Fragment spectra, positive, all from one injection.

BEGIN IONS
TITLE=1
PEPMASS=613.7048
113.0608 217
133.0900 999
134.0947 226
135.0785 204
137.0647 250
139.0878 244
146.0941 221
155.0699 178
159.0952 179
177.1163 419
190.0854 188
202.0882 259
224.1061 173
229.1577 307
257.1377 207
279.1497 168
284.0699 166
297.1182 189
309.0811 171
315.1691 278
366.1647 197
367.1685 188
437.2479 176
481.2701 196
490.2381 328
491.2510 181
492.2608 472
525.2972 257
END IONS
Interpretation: By mass alone: 139.0878 C7H11N2O+, 113.0608 C6H9O2+. tR 329 s.

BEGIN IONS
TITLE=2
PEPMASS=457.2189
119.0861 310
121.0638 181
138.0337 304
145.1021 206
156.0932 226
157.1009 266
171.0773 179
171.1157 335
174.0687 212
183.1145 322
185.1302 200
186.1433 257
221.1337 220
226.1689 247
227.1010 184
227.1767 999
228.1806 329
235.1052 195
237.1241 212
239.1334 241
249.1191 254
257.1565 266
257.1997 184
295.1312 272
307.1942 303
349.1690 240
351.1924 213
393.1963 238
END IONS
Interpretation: By mass alone: 145.1021 C11H13+, 119.0861 C9H11+. tR 345 s.

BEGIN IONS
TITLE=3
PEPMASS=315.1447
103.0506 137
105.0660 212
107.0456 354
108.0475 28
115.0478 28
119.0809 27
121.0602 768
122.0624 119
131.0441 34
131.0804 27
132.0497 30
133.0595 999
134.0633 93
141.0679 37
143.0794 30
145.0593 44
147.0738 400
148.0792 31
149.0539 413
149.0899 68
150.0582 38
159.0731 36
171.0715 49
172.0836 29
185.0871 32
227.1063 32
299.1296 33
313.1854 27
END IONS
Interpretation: By mass alone: 105.0660 C3H9N2O2+, 103.0506 C3H7N2O2+. tR 353 s.

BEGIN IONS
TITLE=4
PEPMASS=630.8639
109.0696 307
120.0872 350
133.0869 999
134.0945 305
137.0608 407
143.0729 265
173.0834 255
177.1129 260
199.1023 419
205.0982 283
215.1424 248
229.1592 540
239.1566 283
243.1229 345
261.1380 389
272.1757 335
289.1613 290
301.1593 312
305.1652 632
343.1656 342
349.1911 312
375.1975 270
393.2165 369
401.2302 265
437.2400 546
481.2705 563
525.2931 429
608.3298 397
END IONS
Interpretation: By mass alone: 133.0869 C6H13O3+. Often a marker: 133.0869 (polyethylene glycol unit); isomers are possible. tR 293 s.

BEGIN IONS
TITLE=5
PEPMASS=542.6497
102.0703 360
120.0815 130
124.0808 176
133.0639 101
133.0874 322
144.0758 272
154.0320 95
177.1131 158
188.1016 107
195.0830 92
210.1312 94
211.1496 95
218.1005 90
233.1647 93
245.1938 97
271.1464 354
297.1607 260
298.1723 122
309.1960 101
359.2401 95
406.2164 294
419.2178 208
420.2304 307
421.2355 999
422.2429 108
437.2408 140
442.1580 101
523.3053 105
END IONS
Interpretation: By mass alone: 133.0874 C6H13O3+, 120.0815 C8H10N+. Often a marker: 133.0874 (polyethylene glycol unit); isomers are possible. tR 338 s.

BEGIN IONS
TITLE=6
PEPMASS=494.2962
116.0657 52
120.0827 103
124.0812 110
130.0668 47 C9H8N+
133.0683 48 C6H13OS+
137.0612 66 C8H9O2+
178.9791 53
183.0386 54
187.1491 76 C14H19+
208.1080 56
213.1447 56
283.1696 47 C19H23O2+
321.0842 63
326.2265 49
375.2964 48
376.2442 50
396.3304 347 C27H42NO+ (loss of H2O4S)
397.3320 202
407.2281 62 C23H35O4S+ (loss of C4H9NO)
411.2251 54
414.3384 999 C27H44NO2+ (loss of SO3)
414.4305 48
415.3442 185
416.3524 87
422.7157 53
461.2729 54
473.4569 67
494.2947 141 precursor
END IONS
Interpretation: Tentative composition C27H44NO5S+. tR 336 s.

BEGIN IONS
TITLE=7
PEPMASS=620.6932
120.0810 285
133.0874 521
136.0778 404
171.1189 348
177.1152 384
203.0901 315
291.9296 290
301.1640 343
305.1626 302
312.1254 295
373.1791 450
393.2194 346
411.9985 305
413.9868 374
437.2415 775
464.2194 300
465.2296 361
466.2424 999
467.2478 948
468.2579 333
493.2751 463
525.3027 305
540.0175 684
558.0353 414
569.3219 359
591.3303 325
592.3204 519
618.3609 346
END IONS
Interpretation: By mass alone: 171.1189 C13H15+, 133.0874 C6H13O3+, 120.0810 C8H10N+. Often a marker: 133.0874 (polyethylene glycol unit), 120.0810 (phenylalanine immonium); isomers are possible. tR 330 s.

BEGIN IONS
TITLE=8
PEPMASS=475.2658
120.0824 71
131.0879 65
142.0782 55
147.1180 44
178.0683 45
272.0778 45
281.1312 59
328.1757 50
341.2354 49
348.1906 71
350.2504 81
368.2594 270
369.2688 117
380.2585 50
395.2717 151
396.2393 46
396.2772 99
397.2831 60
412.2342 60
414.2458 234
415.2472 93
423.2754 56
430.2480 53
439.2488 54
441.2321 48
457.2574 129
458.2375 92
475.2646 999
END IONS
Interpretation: Precursor loses H2O to 457.2574. By mass alone: 147.1180 C11H15+, 120.0824 C8H10N+. Often a marker: 120.0824 (phenylalanine immonium); isomers are possible. tR 289 s.

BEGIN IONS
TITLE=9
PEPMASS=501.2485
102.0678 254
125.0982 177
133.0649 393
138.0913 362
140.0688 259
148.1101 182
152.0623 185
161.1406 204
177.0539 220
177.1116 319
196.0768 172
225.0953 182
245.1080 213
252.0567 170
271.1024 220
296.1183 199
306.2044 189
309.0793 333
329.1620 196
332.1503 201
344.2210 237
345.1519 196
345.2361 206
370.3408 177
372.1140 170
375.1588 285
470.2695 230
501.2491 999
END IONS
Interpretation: Tentative composition C26H38NaO8+. This ion alone may not settle the call. tR 337 s.

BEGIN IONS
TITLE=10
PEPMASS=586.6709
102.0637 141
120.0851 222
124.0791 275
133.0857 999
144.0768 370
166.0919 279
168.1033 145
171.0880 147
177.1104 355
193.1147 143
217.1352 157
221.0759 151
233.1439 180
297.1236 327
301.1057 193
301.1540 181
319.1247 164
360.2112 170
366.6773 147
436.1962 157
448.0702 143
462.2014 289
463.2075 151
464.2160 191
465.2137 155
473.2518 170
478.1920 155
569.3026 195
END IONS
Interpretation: By mass alone: 171.0880 C6H11N4O2+, 144.0768 C5H10N3O2+. tR 344 s.

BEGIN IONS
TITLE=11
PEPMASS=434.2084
124.0757 60 C7H10NO+
130.0661 51 C9H8N+
135.1196 62
144.0455 999 C9H6NO+
145.0479 115
148.0774 248 C9H10NO+
162.1281 65 C11H16N+
164.0709 68 C9H10NO2+
166.0865 306 C9H12NO2+
192.0657 56 C10H10NO3+
229.1445 47 C12H21O4+
234.1484 50
247.1272 107
248.1287 77 C14H18NO3+
249.1005 55
273.1594 53 C16H21N2O2+
274.2155 51
291.1141 189 C18H15N2O2+
291.1501 47 C19H19N2O+
291.1707 78 C16H23N2O3+
309.1229 367 C18H17N2O3+
310.1274 160
350.2452 50
396.3232 61
414.3329 179
415.2515 48
415.3437 51
432.3450 109
END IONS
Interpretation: Ion C25H28N3O4+, likely [M+H]+ of C25H27N3O4; structure open. tR 363 s.

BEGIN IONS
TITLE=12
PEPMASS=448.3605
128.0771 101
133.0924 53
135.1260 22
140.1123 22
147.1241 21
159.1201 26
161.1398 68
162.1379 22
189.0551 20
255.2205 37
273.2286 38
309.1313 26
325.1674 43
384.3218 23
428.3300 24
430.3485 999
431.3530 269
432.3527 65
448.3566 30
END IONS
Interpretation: Tentative formulas, best first: C31H46NO+ (21% of fragment height). By mass alone: 161.1398 C6H17N4O+. tR 320 s.

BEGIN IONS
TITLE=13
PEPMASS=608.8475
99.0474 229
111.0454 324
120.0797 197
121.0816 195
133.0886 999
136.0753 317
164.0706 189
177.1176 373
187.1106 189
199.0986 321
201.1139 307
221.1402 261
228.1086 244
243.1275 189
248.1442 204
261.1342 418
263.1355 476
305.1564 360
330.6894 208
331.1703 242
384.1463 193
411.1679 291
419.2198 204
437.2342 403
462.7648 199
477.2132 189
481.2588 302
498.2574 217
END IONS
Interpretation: By mass alone: 111.0454 C6H7O2+. tR 290 s.

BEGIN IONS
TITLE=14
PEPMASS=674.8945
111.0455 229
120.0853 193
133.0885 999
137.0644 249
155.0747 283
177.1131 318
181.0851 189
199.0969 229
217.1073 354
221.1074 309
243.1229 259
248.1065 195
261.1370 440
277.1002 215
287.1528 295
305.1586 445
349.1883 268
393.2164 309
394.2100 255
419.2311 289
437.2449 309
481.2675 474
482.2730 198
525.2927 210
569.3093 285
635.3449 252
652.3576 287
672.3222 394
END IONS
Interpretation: By mass alone: 111.0455 C6H7O2+. tR 297 s.

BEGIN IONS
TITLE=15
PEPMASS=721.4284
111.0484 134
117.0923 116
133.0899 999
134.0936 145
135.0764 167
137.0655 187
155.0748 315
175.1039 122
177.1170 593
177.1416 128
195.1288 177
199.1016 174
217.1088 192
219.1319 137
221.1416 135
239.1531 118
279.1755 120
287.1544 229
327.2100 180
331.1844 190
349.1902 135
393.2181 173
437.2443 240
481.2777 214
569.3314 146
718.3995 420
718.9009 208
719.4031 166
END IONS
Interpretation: By mass alone: 117.0923 C6H13O2+. tR 307 s.

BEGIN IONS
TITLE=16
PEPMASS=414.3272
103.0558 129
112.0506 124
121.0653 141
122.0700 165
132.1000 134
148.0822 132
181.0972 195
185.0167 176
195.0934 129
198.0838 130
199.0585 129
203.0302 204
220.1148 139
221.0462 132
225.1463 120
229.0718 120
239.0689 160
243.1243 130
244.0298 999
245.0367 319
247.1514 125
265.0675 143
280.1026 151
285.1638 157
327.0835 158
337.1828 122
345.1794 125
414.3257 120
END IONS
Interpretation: By mass alone: 112.0506 C4H6N3O+, 103.0558 C8H7+. tR 359 s.

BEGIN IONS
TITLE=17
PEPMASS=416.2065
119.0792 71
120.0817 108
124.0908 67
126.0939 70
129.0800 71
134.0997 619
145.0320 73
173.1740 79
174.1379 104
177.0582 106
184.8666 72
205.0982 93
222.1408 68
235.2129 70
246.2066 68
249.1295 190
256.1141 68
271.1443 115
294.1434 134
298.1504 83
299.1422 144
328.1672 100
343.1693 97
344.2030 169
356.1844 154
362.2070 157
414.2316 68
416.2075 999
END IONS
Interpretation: Precursor loses C2H4O2 to 356.1844. By mass alone: 120.0817 C8H10N+. Often a marker: 120.0817 (phenylalanine immonium); isomers are possible. tR 368 s.

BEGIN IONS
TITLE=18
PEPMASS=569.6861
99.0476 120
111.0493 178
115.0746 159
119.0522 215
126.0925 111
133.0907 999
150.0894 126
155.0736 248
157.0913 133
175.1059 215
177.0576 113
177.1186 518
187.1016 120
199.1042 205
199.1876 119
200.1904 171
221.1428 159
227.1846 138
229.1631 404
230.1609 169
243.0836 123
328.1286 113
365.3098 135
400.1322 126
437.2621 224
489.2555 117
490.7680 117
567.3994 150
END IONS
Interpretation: By mass alone: 126.0925 C7H12NO+. tR 324 s.

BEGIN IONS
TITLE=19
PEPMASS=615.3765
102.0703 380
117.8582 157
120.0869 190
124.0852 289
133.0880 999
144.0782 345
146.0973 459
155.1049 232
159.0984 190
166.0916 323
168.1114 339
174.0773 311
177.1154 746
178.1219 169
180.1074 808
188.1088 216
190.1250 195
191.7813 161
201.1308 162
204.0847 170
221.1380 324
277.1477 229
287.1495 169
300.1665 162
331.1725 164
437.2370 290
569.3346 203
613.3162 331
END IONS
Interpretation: Precursor loses C2H6O to 569.3346. By mass alone: 146.0973 C10H12N+. tR 368 s.

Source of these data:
Sample origin: Homo sapiens
MS platform: maXis
Study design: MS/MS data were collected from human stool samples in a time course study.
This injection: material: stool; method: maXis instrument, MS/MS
Title: Human Stool Study from Human Stool
